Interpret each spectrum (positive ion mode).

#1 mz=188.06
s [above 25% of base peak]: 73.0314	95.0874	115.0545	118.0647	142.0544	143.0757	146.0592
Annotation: Reads as inorganic or metal-containing ion. A better scan would help confirm this. Observed at 7.5 min.

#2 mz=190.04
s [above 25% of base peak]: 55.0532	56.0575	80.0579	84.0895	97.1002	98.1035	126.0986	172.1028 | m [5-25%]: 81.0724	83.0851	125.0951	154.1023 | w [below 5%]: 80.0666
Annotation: Reads as inorganic or metal-containing ion. A better scan would help confirm this. Observed at 7.5 min.

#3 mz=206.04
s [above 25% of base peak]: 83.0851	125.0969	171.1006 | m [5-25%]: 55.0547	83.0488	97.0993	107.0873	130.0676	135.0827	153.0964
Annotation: Reads as inorganic or metal-containing ion. A better scan would help confirm this. Observed at 7.5 min.

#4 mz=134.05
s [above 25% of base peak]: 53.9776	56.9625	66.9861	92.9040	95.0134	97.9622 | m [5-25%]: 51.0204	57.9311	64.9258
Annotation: Reads as inorganic or metal-containing ion. A better scan would help confirm this. Observed at 7.5 min.

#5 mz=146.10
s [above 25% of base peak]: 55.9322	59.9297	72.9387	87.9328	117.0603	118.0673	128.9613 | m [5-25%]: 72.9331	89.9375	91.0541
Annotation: Reads as inorganic or metal-containing ion. A better scan would help confirm this. Observed at 7.5 min.

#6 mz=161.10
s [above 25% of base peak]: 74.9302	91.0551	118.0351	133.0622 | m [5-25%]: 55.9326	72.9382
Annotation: Reads as inorganic or metal-containing ion. A better scan would help confirm this. Observed at 7.5 min.

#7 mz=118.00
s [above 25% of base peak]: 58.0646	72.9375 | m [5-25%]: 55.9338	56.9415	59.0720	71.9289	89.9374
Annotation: Reads as inorganic or metal-containing ion. Observed at 7.5 min.

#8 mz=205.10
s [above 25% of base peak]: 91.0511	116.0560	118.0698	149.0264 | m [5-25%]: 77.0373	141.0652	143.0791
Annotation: Reads as inorganic or metal-containing ion. A better scan would help confirm this. The spectrum may be mixed. Observed at 7.5 min.

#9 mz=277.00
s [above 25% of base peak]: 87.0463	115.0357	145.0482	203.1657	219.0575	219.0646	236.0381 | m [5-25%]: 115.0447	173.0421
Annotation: Reads as inorganic or metal-containing ion. A better scan would help confirm this. Observed at 7.5 min.

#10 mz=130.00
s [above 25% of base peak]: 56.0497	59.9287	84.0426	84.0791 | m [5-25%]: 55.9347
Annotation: Reads as inorganic or metal-containing ion. A better scan would help confirm this. Observed at 7.5 min.

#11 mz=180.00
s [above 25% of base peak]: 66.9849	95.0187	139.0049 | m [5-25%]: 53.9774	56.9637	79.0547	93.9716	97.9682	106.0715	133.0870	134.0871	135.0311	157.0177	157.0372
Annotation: Reads as calcium adduct ion (CaC6H8N2S+). Observed at 7.5 min.

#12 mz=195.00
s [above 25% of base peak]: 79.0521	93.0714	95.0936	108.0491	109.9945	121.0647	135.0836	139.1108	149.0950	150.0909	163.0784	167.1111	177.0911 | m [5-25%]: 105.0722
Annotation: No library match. No formula scored well. Observed at 7.5 min.

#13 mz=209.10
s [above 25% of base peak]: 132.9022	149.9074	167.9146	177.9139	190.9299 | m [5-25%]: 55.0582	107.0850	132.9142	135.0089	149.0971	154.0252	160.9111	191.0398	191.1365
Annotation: Reads as inorganic or metal-containing ion. Observed at 7.5 min.

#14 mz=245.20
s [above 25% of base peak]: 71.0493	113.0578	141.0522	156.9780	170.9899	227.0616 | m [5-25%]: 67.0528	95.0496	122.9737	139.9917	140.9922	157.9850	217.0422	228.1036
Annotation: Reads as inorganic or metal-containing ion. A better scan would help confirm this. Observed at 7.5 min.

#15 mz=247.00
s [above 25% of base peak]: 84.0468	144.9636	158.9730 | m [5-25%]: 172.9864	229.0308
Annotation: Reads as inorganic or metal-containing ion. A better scan would help confirm this. Observed at 7.6 min.

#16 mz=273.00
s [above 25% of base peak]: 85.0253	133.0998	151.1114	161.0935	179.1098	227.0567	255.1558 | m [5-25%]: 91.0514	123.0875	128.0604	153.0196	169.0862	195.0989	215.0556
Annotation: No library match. No formula scored well. Observed at 7.6 min.

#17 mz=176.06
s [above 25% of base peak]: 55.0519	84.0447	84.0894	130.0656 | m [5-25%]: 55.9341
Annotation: Reads as inorganic or metal-containing ion. A better scan would help confirm this. Observed at 7.6 min.

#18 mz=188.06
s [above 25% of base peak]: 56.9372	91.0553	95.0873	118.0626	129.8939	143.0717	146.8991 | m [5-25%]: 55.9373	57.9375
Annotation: Reads as inorganic or metal-containing ion. A better scan would help confirm this. Observed at 7.6 min.

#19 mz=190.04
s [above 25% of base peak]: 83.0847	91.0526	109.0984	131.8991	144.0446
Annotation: Reads as inorganic or metal-containing ion. A better scan would help confirm this. Observed at 7.6 min.

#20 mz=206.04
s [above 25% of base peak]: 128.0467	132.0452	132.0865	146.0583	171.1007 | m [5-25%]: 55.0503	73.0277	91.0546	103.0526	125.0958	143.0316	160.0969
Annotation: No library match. No formula scored well. Small ions: 91.0546 C7H7+. Observed at 7.6 min.

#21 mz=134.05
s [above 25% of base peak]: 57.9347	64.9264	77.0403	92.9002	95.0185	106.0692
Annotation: Reads as inorganic or metal-containing ion. A better scan would help confirm this. Observed at 7.6 min.

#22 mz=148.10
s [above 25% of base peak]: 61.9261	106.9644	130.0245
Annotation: Reads as inorganic or metal-containing ion. A better scan would help confirm this. Observed at 7.6 min.

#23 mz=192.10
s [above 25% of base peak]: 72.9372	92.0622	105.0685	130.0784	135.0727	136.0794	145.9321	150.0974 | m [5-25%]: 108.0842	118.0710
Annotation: Reads as inorganic or metal-containing ion. A better scan would help confirm this. Observed at 7.6 min.

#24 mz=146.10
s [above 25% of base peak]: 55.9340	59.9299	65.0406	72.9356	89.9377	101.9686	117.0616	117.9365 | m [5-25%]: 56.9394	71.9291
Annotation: Reads as inorganic or metal-containing ion. Observed at 7.6 min.

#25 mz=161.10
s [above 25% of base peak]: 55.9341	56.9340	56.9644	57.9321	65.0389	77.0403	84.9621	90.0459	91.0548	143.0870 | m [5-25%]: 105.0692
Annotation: Reads as inorganic or metal-containing ion. A better scan would help confirm this. Observed at 7.6 min.

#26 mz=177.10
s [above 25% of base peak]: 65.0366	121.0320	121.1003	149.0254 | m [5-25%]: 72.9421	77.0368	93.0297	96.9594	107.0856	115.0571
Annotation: Reads as inorganic or metal-containing ion. A better scan would help confirm this. Observed at 7.6 min.

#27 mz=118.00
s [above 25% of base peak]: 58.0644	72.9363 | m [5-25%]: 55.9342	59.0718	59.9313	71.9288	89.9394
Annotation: Reads as inorganic or metal-containing ion. Observed at 7.6 min.

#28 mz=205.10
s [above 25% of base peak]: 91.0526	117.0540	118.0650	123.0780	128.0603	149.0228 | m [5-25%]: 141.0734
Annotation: Reads as inorganic or metal-containing ion. A better scan would help confirm this. Observed at 7.6 min.

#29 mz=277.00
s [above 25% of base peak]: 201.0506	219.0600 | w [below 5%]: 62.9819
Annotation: Reads as inorganic or metal-containing ion. A better scan would help confirm this. Observed at 7.6 min.

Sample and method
Organism: Mus musculus
Mass spectrometer: ABI Sciex 5600 TripleTOF
Material: serum
Genotype: wild type
Treatment: none (chow diet)
This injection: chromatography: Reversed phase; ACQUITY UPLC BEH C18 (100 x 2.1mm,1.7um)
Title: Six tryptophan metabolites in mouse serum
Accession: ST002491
